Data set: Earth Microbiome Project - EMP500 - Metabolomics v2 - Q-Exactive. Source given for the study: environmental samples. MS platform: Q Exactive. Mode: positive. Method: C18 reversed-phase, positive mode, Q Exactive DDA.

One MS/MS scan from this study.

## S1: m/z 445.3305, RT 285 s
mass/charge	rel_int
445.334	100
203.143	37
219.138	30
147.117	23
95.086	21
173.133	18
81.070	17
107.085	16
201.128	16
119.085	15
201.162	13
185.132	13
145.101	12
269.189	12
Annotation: Ion formula probably C28H45O4+. (p = 0.89).
Chance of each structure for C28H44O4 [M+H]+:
- CC=C1C(=O)C2C(CCC3(C)C(C(C)CCC(=O)OCC)CCC23)C2(C)CCC(O)CC12 0.41
- CC=C1C(=O)C2C3CCC(C(C)CCC(=O)OC)C3(C)CCC2C2(C)CCC(O)CC12C 0.07
- other 0.52
Annotated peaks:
- 445.334 = C28H45O4+ precursor
- 269.189 = C19H25O+
- 219.138 = C14H19O2+
- 203.143 = C14H19O+
- 201.128 = C14H17O+
- 185.132 = C14H17+
- 173.133 = C13H17+
- 147.117 = C11H15+
- 145.101 = C11H13+
- 119.085 = C9H11+
- 107.085 = C8H11+
- 95.086 = C7H11+
- 81.070 = C6H9+
